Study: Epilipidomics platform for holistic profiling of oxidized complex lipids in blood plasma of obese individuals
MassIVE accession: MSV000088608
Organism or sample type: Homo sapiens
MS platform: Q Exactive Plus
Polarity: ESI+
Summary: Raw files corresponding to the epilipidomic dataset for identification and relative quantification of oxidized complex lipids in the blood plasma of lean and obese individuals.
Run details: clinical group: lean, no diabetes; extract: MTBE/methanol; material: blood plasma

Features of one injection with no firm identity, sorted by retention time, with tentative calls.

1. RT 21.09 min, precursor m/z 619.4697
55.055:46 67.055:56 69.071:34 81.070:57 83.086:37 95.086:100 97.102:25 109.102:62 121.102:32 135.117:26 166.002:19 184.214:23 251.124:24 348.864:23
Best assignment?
A weak lead: PA O-31:1, C34H67O7P, [M+H]+. A better scan would help confirm this.
Peak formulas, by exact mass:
  m/z 135.117 C10H15+
  m/z 121.102 C9H13+
  m/z 109.102 C8H13+
  m/z 97.102 C7H13+
  m/z 95.086 C7H11+
  m/z 83.086 C6H11+
  m/z 81.070 C6H9+
  m/z 69.071 C5H9+
  m/z 67.055 C5H7+
  m/z 55.055 C4H7+

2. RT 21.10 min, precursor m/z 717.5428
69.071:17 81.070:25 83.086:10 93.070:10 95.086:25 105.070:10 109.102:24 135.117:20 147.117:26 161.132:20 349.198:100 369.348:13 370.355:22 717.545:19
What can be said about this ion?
By mass alone: 109.102 C8H13+, 105.070 C8H9+, 95.086 C7H11+, 93.070 C7H9+, 83.086 C6H11+, 81.070 C6H9+.

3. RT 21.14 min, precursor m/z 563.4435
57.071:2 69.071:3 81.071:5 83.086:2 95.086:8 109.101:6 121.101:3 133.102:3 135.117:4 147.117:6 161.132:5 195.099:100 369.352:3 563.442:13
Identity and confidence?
Tentative composition C36H60NaO3+. Class: Steroids and steroid derivatives.
Ranked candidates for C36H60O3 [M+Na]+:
  CC(C)CCCC(C)C1CCC2C3CC=C4CC(OC(=O)CCCCCCCC=O)CCC4(C)C3CCC12C 0.34
  CC(=O)CCCCCCC(=O)OC1CCC2(C)C(=CCC3C2CCC2(C)C(C(C)CCCC(C)C)CCC32)C1 0.07
  something else 0.59
Peak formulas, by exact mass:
  m/z 563.442 C36H60NaO3+ (precursor)
  m/z 195.099 C9H16NaO3+
  m/z 147.117 C11H15+
  m/z 109.101 C8H13+
  m/z 95.086 C7H11+
  m/z 81.071 C6H9+

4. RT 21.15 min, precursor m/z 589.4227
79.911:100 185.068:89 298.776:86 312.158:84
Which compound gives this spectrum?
Tentative composition C32H62O7P+. A better scan would help confirm this.

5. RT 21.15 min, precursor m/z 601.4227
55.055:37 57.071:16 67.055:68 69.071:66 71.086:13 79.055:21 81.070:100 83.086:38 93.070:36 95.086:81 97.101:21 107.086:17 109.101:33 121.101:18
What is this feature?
Formula candidates: C33H62O7P+ (81% of fragment height). By mass alone: 121.101 C9H13+, 109.101 C8H13+, 107.086 C8H11+, 97.101 C7H13+, 95.086 C7H11+, 93.070 C7H9+, 83.086 C6H11+, 81.070 C6H9+, 79.055 C6H7+, 71.086 C5H11+, 69.071 C5H9+, 67.055 C5H7+.

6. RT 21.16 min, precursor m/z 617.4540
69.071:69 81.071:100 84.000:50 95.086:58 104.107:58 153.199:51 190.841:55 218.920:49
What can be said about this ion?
Tentative composition C34H66O7P+. A better scan would help confirm this. Much of the strong signal is not assigned to this ion.

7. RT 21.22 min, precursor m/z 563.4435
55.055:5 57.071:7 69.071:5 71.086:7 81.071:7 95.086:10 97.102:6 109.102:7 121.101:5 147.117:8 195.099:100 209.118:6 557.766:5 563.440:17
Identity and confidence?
Tentative composition C36H60NaO3+.
Ranked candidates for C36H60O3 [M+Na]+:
  CC(C)CCCC(C)C1CCC2C3CC=C4CC(OC(=O)CCCCCCCC=O)CCC4(C)C3CCC12C 0.34
  CC(=O)CCCCCCC(=O)OC1CCC2(C)C(=CCC3C2CCC2(C)C(C(C)CCCC(C)C)CCC32)C1 0.07
  something else 0.59
Peak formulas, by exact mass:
  m/z 563.440 C36H60NaO3+ (precursor)
  m/z 209.118 C12H17O3+
  m/z 195.099 C9H16NaO3+
  m/z 147.117 C11H15+
  m/z 121.101 C9H13+
  m/z 109.102 C8H13+
  m/z 97.102 C7H13+
  m/z 95.086 C7H11+
  m/z 81.071 C6H9+
  m/z 71.086 C5H11+
  m/z 69.071 C5H9+
  m/z 57.071 C4H9+
  m/z 55.055 C4H7+

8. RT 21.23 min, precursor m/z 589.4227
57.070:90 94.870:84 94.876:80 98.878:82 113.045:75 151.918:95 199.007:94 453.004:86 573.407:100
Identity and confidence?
Tentative composition C32H62O7P+. A better scan would help confirm this.

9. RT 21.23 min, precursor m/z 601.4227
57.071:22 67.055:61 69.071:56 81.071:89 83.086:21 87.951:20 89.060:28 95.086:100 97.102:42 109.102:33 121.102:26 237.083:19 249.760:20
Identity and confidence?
By mass alone: 121.102 C9H13+, 109.102 C8H13+, 97.102 C7H13+, 95.086 C7H11+, 89.060 C4H9O2+, 83.086 C6H11+. Commonly read as 89.060 (polyethylene glycol unit), though other structures fit.

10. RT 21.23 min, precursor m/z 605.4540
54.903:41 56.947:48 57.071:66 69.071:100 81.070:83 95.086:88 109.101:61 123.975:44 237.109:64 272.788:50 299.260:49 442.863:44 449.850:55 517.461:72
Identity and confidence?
A weak lead: PA O-30:1, C33H65O7P, [M+H]+.

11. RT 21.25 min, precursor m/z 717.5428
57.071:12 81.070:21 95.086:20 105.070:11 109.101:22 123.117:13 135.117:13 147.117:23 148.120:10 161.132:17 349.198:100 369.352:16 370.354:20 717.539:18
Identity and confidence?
By mass alone: 123.117 C9H15+, 109.101 C8H13+, 105.070 C8H9+, 95.086 C7H11+, 81.070 C6H9+.

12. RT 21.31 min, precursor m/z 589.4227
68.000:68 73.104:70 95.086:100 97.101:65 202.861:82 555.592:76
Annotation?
Tentative composition C32H62O7P+. A better scan would help confirm this.

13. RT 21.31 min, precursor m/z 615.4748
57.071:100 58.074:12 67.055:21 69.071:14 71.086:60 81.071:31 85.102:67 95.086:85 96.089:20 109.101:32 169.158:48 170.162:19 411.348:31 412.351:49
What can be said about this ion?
By mass alone: 109.101 C8H13+, 95.086 C7H11+, 85.102 C6H13+, 81.071 C6H9+, 71.086 C5H11+.

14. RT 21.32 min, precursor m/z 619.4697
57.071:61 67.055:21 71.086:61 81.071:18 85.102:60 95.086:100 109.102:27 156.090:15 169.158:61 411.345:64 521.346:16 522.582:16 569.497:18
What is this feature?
By mass alone: 109.102 C8H13+, 95.086 C7H11+, 85.102 C6H13+.

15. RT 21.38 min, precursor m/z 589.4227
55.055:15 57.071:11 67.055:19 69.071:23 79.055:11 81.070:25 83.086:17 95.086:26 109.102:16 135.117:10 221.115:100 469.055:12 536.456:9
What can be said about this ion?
Tentative composition C32H62O7P+. A better scan would help confirm this.
Peak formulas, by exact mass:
  m/z 135.117 C10H15+
  m/z 109.102 C8H13+
  m/z 95.086 C7H11+
  m/z 83.086 C6H11+
  m/z 81.070 C6H9+
  m/z 79.055 C6H7+
  m/z 69.071 C5H9+
  m/z 67.055 C5H7+
  m/z 57.071 C4H9+
  m/z 55.055 C4H7+

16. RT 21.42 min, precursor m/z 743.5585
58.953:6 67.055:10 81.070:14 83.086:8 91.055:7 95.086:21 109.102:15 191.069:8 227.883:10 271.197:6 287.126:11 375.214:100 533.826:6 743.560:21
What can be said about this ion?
By mass alone: 109.102 C8H13+, 95.086 C7H11+, 91.055 C7H7+, 83.086 C6H11+, 81.070 C6H9+.

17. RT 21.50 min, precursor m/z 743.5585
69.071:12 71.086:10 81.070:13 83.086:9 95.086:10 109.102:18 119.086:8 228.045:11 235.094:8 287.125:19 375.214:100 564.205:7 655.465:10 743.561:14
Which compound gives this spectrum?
By mass alone: 119.086 C9H11+, 109.102 C8H13+, 95.086 C7H11+, 83.086 C6H11+, 81.070 C6H9+, 71.086 C5H11+.

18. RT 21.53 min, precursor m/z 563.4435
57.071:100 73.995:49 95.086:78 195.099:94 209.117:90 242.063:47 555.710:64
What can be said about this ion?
Likely formula C36H60O3 ([M+Na]+, ion C36H60NaO3+). A better scan would help confirm this.
Ranked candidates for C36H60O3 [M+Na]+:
  CC(=O)CCCCCCC(=O)OC1CCC2(C)C(=CCC3C2CCC2(C)C(C(C)CCCC(C)C)CCC32)C1 0.12
  CC(C)CCCC(C)C1CCC2C3CC=C4CC(OC(=O)CCCCCCCC=O)CCC4(C)C3CCC12C 0.11
  something else 0.77
Peak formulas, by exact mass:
  m/z 209.117 C10H18NaO3+
  m/z 95.086 C7H11+
  m/z 57.071 C4H9+

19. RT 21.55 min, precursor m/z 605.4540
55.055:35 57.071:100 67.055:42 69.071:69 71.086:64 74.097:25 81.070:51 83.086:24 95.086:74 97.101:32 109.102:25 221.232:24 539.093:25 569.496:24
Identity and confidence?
By mass alone: 109.102 C8H13+, 97.101 C7H13+, 95.086 C7H11+, 83.086 C6H11+, 81.070 C6H9+, 71.086 C5H11+, 67.055 C5H7+.

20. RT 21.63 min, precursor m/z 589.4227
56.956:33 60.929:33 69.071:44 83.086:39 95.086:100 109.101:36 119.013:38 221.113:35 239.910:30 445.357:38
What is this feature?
Tentative composition C32H62O7P+.
Peak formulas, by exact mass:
  m/z 109.101 C8H13+
  m/z 95.086 C7H11+
  m/z 83.086 C6H11+
  m/z 69.071 C5H9+

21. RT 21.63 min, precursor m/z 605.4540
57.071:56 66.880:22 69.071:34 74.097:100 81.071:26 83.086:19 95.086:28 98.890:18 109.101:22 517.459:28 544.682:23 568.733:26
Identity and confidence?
By mass alone: 109.101 C8H13+, 95.086 C7H11+, 81.071 C6H9+, 69.071 C5H9+.

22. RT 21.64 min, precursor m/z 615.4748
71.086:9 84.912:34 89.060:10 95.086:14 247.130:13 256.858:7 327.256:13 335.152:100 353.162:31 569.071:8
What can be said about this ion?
By mass alone: 95.086 C7H11+, 89.060 C4H9O2+.

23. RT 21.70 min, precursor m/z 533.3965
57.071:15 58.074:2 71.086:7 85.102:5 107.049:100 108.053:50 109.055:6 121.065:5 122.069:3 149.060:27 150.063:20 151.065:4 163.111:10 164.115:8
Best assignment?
By mass alone: 107.049 C7H7O+, 85.102 C6H13+, 71.086 C5H11+.

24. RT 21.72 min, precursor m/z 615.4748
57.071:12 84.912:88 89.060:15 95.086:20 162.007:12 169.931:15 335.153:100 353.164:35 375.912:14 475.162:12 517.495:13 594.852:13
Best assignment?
By mass alone: 95.086 C7H11+, 89.060 C4H9O2+.

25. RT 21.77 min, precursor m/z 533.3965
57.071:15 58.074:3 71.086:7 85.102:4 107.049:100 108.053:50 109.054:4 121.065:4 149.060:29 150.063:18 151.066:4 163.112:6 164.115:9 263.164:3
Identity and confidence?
By mass alone: 163.112 C11H15O+, 107.049 C7H7O+, 71.086 C5H11+.

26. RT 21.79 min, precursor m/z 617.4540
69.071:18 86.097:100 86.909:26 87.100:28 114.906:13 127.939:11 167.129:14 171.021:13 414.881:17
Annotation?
By mass alone: 167.129 C8H15N4+, 86.097 C5H12N+, 69.071 C5H9+. Commonly read as 86.097 (leucine or isoleucine immonium), though other structures fit.

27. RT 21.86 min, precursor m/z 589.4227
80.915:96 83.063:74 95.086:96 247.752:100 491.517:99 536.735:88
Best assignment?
Tentative composition C32H62O7P+. A better scan would help confirm this.

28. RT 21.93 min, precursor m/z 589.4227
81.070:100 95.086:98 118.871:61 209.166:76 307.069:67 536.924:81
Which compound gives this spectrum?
Tentative composition C32H62O7P+. A better scan would help confirm this.

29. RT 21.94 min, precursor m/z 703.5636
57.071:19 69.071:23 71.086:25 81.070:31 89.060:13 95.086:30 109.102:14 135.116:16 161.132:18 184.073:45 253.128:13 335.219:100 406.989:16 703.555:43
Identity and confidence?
By mass alone: 109.102 C8H13+, 95.086 C7H11+, 89.060 C4H9O2+, 81.070 C6H9+, 71.086 C5H11+.
